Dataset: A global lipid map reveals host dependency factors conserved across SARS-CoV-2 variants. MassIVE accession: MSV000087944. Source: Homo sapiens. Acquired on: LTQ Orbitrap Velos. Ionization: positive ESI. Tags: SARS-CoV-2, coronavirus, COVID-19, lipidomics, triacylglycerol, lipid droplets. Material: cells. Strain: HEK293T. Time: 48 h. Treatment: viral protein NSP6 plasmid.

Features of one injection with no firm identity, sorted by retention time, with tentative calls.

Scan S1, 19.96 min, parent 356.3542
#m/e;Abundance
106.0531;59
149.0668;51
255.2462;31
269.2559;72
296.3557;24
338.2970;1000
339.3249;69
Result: Ion formula C22H46NO2+; adduct and structure open. This scan alone may not settle the call. Some main peaks are unassigned, so the spectrum may be mixed.

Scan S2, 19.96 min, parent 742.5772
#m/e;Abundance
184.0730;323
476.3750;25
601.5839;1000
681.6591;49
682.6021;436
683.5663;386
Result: Tentative composition C42H81NO7P+. This scan alone may not settle the call. Confidence 0.80.
Peak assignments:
- 184.0730 C9H12O4+•
- 601.5839 C40H75NO2+•

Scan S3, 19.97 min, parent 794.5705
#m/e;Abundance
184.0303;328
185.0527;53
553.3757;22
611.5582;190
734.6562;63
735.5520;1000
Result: Tentative composition C43H82NNaO8P+. Another ion of the same compound would help confirm this.

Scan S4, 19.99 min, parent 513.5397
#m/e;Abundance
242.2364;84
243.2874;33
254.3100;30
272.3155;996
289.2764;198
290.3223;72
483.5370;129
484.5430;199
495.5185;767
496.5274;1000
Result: Reads as inorganic or metal-containing ion. This scan alone may not settle the call. Confidence 0.78.

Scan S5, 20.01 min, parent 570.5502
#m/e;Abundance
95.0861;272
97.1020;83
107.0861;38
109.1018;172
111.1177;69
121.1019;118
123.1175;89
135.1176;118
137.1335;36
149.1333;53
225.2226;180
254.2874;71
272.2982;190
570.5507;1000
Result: By mass alone: 149.1333 C11H17+, 137.1335 C10H17+, 135.1176 C10H15+, 123.1175 C9H15+, 121.1019 C9H13+, 111.1177 C8H15+, 109.1018 C8H13+, 107.0861 C8H11+, 97.1020 C7H13+, 95.0861 C7H11+.

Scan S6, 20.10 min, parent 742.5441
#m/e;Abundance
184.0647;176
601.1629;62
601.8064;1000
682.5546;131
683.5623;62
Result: Tentative composition C41H77NO8P+. This scan alone may not settle the call. Some main peaks are unassigned, so the spectrum may be mixed.

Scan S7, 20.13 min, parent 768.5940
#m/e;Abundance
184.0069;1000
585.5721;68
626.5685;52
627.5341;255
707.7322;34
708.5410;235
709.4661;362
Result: Tentative composition C44H83NO7P+.

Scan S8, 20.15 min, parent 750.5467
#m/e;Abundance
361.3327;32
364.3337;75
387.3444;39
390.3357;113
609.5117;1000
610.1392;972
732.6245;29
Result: Tentative composition C43H77NO7P+.

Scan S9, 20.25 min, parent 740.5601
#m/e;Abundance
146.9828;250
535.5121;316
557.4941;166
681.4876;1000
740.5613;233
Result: A weak lead: PC O-32:1, C40H80NO7P, [M+Na]+. Confidence 0.55.
Peak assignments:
- 146.9828 C2H5NaO4P+
- 535.5121 C35H67O3+
- 681.4876 C37H71NaO7P+ loss of C3H9N
- 740.5613 C40H80NNaO7P+ (precursor)

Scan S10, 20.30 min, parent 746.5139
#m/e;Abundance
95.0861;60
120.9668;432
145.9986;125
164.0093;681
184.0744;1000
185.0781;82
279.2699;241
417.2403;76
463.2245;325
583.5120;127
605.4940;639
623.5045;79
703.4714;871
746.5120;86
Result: Tentative composition C41H74NNaO7P+. This scan alone may not settle the call. Confidence 0.71.
Peak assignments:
- 95.0861 C7H11+
- 145.9986 C2H6NNaO3P+
- 164.0093 C2H8NNaO4P+
- 279.2699 C19H35O+
- 417.2403 C19H39NaO6P+
- 463.2245 C23H37NaO6P+
- 583.5120 C39H67O3+ loss of C2H7NNaO4P
- 703.4714 C39H69NaO7P+ loss of C2H5N
- 746.5120 C41H74NNaO7P+ (precursor)

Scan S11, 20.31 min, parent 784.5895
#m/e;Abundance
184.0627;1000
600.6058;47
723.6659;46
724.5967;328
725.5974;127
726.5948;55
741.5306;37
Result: Tentative composition C44H83NO8P+. This scan alone may not settle the call. Some main peaks are unassigned, so the spectrum may be mixed.

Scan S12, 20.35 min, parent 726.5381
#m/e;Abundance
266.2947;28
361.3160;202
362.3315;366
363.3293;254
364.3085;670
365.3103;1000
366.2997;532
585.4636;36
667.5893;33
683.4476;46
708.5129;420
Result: Tentative composition C41H75NO7P+. What was isolated is the M+2 isotope of that ion. Confidence 0.66.

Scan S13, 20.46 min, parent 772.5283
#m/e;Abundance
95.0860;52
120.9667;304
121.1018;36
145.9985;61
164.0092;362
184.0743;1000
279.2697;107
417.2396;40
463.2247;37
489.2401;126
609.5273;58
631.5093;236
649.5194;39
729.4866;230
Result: Tentative composition C43H76NNaO7P+. Confidence 0.76.
Peak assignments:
- 95.0860 C7H11+
- 145.9985 C2H6NNaO3P+
- 164.0092 C2H8NNaO4P+
- 279.2697 C19H35O+
- 489.2401 C25H39NaO6P+
- 631.5093 C41H68NaO3+ loss of C2H8NO4P
- 729.4866 C41H71NaO7P+ loss of C2H5N

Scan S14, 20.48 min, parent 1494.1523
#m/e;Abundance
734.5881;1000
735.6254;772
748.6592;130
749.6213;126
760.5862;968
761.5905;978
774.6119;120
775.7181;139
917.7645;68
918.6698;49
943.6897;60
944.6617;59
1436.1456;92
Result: Tentative composition C80H164N2NaO16P2+. Another ion of the same compound would help confirm this. Some main peaks are unassigned, so the spectrum may be mixed.

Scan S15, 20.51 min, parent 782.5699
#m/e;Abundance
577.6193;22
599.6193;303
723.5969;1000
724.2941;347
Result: Tentative composition C42H82NNaO8P+. This scan alone may not settle the call.

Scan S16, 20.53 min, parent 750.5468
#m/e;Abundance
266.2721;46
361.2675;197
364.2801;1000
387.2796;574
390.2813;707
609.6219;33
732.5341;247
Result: Tentative composition C43H77NO7P+. Likely class: Glycerophospholipids. This scan alone may not settle the call. Confidence 0.88.
Peak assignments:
- 387.2796 C24H37NO3+•
- 390.2813 C27H36NO+
- 732.5341 C43H75NO6P+ loss of H2O

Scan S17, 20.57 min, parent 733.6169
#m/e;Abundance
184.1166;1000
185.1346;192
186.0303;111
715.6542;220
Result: Tentative composition C41H84N2O6P+. What was isolated is the M+2 isotope of that ion.

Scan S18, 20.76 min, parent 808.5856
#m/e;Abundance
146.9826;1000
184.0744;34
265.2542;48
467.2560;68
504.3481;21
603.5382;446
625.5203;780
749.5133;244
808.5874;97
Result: Ion formula C44H84NNaO8P+; adduct and structure open. Likely class: Glycerophospholipids. Confidence 0.95.
Peak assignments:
- 146.9826 C2H5NaO4P+
- 265.2542 C18H33O+
- 467.2560 C23H41NaO6P+
- 603.5382 C39H71O4+
- 749.5133 C41H75NaO8P+ loss of C3H9N
- 808.5874 C44H84NNaO8P+ (precursor)

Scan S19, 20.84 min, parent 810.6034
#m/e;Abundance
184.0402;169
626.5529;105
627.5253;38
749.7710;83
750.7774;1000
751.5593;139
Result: Ion formula C46H85NO8P+; adduct and structure open. This scan alone may not settle the call. Some main peaks are unassigned, so the spectrum may be mixed.

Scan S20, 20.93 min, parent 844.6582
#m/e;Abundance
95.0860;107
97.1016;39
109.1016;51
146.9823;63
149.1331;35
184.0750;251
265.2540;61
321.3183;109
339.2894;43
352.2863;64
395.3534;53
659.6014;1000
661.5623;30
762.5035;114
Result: By mass alone: 109.1016 C8H13+, 95.0860 C7H11+.

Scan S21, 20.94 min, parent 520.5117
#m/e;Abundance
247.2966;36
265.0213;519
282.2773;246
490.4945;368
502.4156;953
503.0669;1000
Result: Tentative composition C34H66NO2+. Some main peaks are unassigned, so the spectrum may be mixed.

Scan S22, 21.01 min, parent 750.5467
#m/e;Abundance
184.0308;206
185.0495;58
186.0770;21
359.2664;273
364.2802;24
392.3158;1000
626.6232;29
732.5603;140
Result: Tentative composition C43H77NO7P+. This scan alone may not settle the call.

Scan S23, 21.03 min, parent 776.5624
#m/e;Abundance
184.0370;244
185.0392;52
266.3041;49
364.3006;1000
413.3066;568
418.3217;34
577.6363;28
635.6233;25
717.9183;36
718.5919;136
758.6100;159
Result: Tentative composition C45H79NO7P+. Confidence 0.77.
Peak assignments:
- 184.0370 C4H11NO5P+
- 413.3066 C27H41O3+

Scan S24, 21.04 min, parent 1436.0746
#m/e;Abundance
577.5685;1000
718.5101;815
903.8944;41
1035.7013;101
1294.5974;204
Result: Tentative composition C78H153N2O16P2+. Another ion of the same compound would help confirm this. Some main peaks are unassigned, so the spectrum may be mixed.

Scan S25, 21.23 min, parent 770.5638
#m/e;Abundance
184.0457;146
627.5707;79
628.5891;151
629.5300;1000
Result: A weak lead: PA 40:5, C43H75O8P, [M+NH4]+. What was isolated is the M+2 isotope of that ion. Confidence 0.55.

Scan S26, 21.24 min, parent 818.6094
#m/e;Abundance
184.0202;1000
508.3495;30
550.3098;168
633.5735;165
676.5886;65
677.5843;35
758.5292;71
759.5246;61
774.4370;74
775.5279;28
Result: Tentative composition C48H85NO7P+. This scan alone may not settle the call. Some main peaks are unassigned, so the spectrum may be mixed.

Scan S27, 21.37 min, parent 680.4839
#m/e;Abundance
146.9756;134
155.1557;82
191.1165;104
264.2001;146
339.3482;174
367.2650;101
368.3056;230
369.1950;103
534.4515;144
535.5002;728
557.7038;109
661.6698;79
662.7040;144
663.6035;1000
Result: Tentative composition C42H67NO4P+. Another ion of the same compound would help confirm this.

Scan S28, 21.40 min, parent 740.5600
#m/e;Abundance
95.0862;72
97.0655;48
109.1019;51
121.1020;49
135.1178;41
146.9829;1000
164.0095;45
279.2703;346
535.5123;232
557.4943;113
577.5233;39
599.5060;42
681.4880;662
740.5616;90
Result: Likely formula C40H80NO7P ([M+Na]+, ion C40H80NNaO7P+). Likely class: Glycerophospholipids. Confidence 0.88.
Peak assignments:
- 95.0862 C7H11+
- 97.0655 C6H9O+
- 109.1019 C8H13+
- 121.1020 C9H13+
- 135.1178 C10H15+
- 146.9829 C2H5NaO4P+
- 164.0095 C2H8NNaO4P+
- 279.2703 C19H35O+
- 535.5123 C35H67O3+
- 681.4880 C37H71NaO7P+ loss of C3H9N
- 740.5616 C40H80NNaO7P+ (precursor)

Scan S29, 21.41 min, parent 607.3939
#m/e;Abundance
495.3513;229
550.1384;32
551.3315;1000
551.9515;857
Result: Tentative composition C38H56O4P+. This scan alone may not settle the call.
